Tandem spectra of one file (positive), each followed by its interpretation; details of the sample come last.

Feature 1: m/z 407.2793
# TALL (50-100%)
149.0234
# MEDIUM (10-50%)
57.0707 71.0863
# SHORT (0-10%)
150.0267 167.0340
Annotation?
Small ions: 71.0863 C5H11+. It comes off at 2714 s.

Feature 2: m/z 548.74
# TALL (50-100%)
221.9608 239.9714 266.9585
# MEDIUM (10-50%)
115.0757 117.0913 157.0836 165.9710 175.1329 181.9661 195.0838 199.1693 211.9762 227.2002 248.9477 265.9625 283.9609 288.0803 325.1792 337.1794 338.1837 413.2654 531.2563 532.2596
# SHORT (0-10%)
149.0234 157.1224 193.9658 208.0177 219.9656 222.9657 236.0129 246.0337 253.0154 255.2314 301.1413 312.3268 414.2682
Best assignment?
Small ions: 117.0913 C6H13O2+, 115.0757 C6H11O2+. It comes off at 2711 s.

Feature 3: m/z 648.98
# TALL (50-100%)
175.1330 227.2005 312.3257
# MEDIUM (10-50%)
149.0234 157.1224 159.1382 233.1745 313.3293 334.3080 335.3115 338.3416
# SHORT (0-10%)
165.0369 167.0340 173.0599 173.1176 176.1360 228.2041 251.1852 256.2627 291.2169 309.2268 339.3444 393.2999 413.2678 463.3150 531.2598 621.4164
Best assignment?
Small ions: 173.1176 C9H17O3+, 159.1382 C9H19O2+. It comes off at 2717 s.

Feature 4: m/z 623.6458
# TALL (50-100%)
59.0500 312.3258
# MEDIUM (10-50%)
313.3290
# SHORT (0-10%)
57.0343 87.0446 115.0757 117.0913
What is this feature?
Possibly a dimer of the ion at 312.3258. Small ions: 87.0446 C4H7O2+, 59.0500 C3H7O+, 57.0343 C3H5O+. It comes off at 2706 s.

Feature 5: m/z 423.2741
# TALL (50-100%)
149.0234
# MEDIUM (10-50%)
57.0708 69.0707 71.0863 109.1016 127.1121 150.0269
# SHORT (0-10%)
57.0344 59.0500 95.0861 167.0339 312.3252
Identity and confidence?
Small ions: 127.1121 C8H15O+, 71.0863 C5H11+, 69.0707 C5H9+. It comes off at 2714 s.

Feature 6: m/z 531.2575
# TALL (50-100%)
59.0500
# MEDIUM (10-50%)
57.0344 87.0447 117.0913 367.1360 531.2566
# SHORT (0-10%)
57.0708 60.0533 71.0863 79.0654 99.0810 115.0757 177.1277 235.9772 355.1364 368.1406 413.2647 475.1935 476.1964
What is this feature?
Small ions: 117.0913 C6H13O2+, 87.0447 C4H7O2+, 59.0500 C3H7O+. It comes off at 2707 s.

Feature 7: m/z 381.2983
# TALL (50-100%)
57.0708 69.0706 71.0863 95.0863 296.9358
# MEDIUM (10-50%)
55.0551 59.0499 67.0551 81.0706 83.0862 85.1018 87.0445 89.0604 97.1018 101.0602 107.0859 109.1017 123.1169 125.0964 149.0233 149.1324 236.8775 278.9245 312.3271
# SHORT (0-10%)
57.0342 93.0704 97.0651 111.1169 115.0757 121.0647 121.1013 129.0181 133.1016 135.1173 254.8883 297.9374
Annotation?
Small ions: 95.0863 C7H11+, 71.0863 C5H11+, 69.0706 C5H9+. It comes off at 2715 s.

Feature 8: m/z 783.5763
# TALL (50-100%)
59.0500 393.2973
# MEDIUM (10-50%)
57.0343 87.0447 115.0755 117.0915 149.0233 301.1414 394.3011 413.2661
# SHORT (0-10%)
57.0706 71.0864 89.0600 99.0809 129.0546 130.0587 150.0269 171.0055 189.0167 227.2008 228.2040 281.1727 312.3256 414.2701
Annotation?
Small ions: 87.0447 C4H7O2+, 59.0500 C3H7O+, 57.0343 C3H5O+. It comes off at 2708 s.

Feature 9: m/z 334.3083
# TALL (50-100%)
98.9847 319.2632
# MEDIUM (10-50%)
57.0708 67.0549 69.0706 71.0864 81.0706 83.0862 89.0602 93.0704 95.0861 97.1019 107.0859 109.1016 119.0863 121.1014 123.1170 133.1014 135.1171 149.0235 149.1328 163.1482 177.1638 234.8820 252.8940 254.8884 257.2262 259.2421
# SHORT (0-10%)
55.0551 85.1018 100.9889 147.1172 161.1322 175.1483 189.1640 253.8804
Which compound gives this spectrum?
Small ions: 109.1016 C8H13+, 95.0861 C7H11+, 71.0864 C5H11+. It comes off at 2715 s.

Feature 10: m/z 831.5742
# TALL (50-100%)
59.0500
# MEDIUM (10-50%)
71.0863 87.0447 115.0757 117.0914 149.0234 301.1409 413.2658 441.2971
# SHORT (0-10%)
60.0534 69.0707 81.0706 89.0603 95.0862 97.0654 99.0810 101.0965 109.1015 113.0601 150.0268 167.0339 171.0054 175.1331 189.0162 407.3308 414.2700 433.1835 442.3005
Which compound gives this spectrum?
Small ions: 117.0914 C6H13O2+, 87.0447 C4H7O2+, 59.0500 C3H7O+. It comes off at 2717 s.

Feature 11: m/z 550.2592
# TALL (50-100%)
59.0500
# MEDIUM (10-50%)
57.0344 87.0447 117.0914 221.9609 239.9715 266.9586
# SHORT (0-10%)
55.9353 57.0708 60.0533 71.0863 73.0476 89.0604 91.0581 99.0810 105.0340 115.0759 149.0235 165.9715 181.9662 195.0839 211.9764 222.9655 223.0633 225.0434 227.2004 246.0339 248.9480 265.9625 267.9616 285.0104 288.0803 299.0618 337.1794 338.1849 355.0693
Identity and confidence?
Small ions: 117.0914 C6H13O2+, 87.0447 C4H7O2+, 59.0500 C3H7O+. It comes off at 2714 s.

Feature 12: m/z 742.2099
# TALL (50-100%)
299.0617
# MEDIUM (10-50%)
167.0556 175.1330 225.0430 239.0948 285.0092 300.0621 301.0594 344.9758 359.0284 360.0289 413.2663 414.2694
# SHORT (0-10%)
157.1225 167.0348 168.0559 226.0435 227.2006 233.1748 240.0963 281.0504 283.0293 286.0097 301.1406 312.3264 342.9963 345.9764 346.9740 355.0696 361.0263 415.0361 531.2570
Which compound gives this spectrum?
Reads as siloxane background ion. (p = 0.95). It comes off at 2704 s.

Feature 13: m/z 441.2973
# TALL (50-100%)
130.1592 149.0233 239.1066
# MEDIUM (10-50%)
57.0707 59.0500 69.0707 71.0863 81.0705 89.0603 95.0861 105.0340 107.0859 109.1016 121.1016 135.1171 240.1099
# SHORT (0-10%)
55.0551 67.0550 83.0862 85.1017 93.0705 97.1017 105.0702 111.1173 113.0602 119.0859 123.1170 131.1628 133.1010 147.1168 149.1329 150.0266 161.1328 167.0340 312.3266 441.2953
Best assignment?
Small ions: 130.1592 C8H20N+, 71.0863 C5H11+, 69.0707 C5H9+. It comes off at 2711 s.

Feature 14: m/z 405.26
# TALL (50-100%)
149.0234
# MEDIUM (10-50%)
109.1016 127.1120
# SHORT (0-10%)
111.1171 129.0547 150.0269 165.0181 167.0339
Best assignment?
Small ions: 127.1120 C8H15O+, 109.1016 C8H13+. It comes off at 2714 s.

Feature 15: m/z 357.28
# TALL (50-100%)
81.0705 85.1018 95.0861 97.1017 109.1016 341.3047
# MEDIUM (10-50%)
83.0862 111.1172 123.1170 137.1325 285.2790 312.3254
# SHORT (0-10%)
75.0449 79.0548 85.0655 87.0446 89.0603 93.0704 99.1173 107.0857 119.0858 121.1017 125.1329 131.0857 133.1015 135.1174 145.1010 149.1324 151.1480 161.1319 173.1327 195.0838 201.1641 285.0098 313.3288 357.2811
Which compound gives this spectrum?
Small ions: 109.1016 C8H13+, 95.0861 C7H11+, 85.1018 C6H13+. It comes off at 2716 s.

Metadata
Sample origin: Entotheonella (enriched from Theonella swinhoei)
Acquired on: Q Exactive
Preparation in this study: Whole sponge extracts and extracts of Entotheonella-enriched cell fractions from differential centrifugation; UPLC-MS/MS or nanoLC-MS/MS on a Q Exactive.
Title: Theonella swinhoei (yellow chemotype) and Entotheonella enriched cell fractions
